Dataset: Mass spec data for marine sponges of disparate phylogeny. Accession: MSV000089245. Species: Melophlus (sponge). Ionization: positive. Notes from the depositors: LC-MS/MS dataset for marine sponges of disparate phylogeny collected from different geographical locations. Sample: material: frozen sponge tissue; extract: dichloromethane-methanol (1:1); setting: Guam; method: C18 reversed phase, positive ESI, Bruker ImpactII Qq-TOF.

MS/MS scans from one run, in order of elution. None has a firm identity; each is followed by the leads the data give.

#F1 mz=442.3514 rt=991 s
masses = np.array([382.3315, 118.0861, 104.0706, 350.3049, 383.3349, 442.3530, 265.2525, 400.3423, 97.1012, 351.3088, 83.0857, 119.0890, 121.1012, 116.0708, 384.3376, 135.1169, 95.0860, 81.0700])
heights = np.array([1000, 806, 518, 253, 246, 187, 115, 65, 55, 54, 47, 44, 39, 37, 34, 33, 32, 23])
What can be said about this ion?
Peaks explained: 400.3423 C23H46NO4+, 382.3315 C23H44NO3+, 350.3049 C22H40NO2+, 265.2525 C18H33O+, 118.0861 C5H12NO2+, 104.0706 C4H10NO2+. Ion C25H48NO5+, likely [M+H]+ of C25H47NO5; structure open. Class: Carboxylic acids and derivatives. (p = 0.72)

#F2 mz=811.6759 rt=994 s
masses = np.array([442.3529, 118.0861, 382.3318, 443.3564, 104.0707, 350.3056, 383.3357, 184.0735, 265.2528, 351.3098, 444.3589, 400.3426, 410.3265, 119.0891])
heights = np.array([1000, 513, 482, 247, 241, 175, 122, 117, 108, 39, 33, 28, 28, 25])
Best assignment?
Low-mass fragments fit 118.0861 C5H12NO2+, 104.0707 C4H10NO2+.

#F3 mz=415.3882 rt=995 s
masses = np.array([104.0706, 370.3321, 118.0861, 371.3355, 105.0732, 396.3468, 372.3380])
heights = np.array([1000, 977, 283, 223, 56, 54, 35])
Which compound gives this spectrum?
Tentative composition C24H51N2O3+. This ion alone may not settle the call. (p = 0.72)

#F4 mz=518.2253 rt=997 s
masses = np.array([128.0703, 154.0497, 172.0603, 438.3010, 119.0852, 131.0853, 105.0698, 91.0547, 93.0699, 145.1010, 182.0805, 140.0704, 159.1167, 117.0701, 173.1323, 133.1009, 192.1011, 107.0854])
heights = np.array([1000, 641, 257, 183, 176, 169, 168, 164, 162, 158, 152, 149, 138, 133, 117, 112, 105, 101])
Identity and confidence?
Tentative formulas, best first: C20H40NO12S+ (95% of fragment height). Top candidate: [M+H]+ of C20H39NO12S. Assuming C20H40NO12S+: assigned ions: 172.0603 C7H10NO4+, 154.0497 C7H8NO3+, 128.0703 C6H10NO2+.

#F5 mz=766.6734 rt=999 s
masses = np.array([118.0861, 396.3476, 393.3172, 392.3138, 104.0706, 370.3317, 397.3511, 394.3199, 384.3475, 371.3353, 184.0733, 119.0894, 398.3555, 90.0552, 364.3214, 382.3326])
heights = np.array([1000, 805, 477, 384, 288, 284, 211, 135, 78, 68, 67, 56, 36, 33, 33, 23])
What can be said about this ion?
Low-mass fragments fit 118.0861 C5H12NO2+, 104.0706 C4H10NO2+.

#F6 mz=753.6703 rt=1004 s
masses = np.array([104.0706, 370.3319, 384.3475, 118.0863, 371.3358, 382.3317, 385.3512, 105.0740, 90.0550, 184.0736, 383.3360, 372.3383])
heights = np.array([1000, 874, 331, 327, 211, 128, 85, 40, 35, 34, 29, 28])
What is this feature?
Low-mass fragments fit 118.0863 C5H12NO2+, 104.0706 C4H10NO2+.

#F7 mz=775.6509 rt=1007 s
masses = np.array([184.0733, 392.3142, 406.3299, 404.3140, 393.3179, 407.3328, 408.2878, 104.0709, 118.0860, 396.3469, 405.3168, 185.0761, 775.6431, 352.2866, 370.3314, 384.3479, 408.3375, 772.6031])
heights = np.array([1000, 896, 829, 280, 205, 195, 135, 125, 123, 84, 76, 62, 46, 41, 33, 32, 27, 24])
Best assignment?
Low-mass fragments fit 118.0860 C5H12NO2+, 104.0709 C4H10NO2+.

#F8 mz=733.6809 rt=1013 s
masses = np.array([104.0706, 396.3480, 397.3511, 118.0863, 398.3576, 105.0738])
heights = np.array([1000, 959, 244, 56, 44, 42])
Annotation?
Tentative formulas, best first: C46H89N2O4+ (71% of fragment height). Low-mass fragments fit 118.0863 C5H12NO2+, 104.0706 C4H10NO2+.

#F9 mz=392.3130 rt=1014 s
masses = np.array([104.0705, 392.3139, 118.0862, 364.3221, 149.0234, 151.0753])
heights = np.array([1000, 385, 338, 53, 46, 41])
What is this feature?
Ion C22H43NNaO3+, likely [M+Na]+ of C22H43NO3; structure open. This ion alone may not settle the call. (p = 0.87)

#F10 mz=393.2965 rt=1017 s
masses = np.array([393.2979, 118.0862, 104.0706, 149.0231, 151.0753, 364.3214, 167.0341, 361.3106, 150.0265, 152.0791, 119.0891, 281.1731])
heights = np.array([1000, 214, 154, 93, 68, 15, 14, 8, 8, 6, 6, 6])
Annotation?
Composition C22H42NaO4+; not identified further. This ion alone may not settle the call.

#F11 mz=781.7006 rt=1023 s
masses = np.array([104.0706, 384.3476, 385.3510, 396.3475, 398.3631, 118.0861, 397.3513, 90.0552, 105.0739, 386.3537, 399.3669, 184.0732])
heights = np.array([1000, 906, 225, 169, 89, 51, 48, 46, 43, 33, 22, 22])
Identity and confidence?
Low-mass fragments fit 118.0861 C5H12NO2+, 104.0706 C4H10NO2+.

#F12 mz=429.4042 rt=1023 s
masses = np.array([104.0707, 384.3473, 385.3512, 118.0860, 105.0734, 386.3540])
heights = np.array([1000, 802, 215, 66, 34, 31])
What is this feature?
Fragment formulas: 384.3473 C23H46NO3+, 118.0860 C5H12NO2+, 104.0707 C4H10NO2+. Tentative composition C25H53N2O3+. (p = 0.50)

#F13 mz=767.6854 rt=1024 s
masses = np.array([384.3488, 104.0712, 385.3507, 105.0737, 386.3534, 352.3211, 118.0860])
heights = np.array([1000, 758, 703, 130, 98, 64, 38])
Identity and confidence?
Tentatively N-Stearoyl valine, CCCCCCCCCCCCCCCCCC(=O)NC(C(=O)O)C(C)C or a related isomer (C23H45NO3, [2M+H]+). This ion alone may not settle the call. (p = 0.57)

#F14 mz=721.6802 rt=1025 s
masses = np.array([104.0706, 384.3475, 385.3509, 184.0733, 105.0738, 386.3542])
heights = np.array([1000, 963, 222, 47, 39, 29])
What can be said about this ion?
Tentative formulas, best first: C45H89N2O4+ (79% of fragment height). Top candidate: [M+H]+ of C45H88N2O4. Assuming C45H89N2O4+: peaks explained: 384.3475 C23H46NO3+, 104.0706 C4H10NO2+.

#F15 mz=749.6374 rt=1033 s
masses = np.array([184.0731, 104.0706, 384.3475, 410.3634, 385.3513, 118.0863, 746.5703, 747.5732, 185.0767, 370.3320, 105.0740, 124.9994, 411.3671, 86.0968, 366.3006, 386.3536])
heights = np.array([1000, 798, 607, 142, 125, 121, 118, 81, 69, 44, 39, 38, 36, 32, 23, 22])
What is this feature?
Low-mass fragments fit 118.0863 C5H12NO2+, 104.0706 C4H10NO2+.

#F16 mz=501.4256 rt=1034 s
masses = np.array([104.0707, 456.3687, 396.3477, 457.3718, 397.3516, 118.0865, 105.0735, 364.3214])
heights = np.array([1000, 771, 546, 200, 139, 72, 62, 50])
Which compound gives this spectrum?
Tentative formulas, best first: C28H57N2O5+ (69% of fragment height). Neutral losses: C2H7N to 456.3687. Low-mass fragments fit 118.0865 C5H12NO2+, 104.0707 C4H10NO2+.

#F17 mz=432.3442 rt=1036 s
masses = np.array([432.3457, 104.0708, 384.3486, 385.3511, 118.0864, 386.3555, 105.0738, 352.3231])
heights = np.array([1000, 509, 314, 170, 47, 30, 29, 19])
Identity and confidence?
Ion C25H47NNaO3+, likely [M+Na]+ of C25H47NO3; structure open. Class: Carboxylic acids and derivatives. This ion alone may not settle the call. (p = 0.88)

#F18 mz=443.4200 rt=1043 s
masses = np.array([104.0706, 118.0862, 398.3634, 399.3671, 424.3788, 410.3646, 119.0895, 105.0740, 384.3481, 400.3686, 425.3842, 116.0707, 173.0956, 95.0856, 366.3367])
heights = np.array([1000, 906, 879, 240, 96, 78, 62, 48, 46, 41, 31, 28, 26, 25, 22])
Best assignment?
Assigned ions: 398.3634 C24H48NO3+, 384.3481 C23H46NO3+, 118.0862 C5H12NO2+, 104.0706 C4H10NO2+. Tentative composition C26H55N2O3+. (p = 0.50)

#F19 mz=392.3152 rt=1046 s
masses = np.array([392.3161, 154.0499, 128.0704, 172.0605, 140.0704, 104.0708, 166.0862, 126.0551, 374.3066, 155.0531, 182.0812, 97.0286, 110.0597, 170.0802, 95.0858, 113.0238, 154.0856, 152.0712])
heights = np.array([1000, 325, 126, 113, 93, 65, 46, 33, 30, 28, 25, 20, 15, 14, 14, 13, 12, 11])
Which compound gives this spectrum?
Fragments: 154.0499 C7H8NO3+, 128.0704 C6H10NO2+. Ion C24H42NO3+, likely [M+H]+ of C24H41NO3; structure open. (p = 0.83)

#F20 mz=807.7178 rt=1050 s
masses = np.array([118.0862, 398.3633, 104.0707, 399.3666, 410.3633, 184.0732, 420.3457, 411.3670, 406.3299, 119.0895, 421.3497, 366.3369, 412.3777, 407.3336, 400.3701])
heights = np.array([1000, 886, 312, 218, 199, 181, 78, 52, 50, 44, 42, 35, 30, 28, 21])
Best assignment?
Low-mass fragments fit 118.0862 C5H12NO2+, 104.0707 C4H10NO2+.

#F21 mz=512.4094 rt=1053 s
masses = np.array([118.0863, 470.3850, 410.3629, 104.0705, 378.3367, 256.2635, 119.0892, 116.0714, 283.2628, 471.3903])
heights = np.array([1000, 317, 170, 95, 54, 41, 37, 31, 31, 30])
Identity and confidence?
Low-mass fragments fit 118.0863 C5H12NO2+, 104.0705 C4H10NO2+.

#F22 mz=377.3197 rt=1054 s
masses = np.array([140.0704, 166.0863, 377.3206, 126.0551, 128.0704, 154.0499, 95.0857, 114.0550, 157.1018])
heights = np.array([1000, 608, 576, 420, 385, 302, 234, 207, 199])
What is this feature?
Tentative composition C28H41+. A better scan would help confirm this. Some main peaks are unassigned, so the spectrum may be mixed.

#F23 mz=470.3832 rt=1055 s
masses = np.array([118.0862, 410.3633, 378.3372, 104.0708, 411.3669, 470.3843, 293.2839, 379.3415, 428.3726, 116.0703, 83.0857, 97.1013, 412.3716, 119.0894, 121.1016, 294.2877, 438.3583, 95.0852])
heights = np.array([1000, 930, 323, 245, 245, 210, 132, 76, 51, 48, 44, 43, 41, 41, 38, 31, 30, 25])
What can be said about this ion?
Fragment formulas: 410.3633 C25H48NO3+, 378.3372 C24H44NO2+, 118.0862 C5H12NO2+, 104.0708 C4H10NO2+. Tentative composition C27H52NO5+. (p = 0.51)

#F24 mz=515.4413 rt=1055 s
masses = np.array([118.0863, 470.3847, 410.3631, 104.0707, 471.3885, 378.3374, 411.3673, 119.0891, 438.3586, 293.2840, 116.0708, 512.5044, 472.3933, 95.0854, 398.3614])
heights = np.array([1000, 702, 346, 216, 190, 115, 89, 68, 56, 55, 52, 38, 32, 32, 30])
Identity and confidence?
Main product ions: 470.3847 C27H52NO5+, 438.3586 C26H48NO4+, 410.3631 C25H48NO3+, 293.2840 C20H37O+, 118.0863 C5H12NO2+, 104.0707 C4H10NO2+. Tentative composition C29H59N2O5+. (p = 0.65)

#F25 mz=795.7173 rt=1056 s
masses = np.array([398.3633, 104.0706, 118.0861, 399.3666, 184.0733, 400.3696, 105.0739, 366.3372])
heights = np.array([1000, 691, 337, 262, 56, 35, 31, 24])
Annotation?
Ion C48H95N2O6+, likely [2M+H]+ of C24H47NO3; structure open. This ion alone may not settle the call. (p = 0.75)
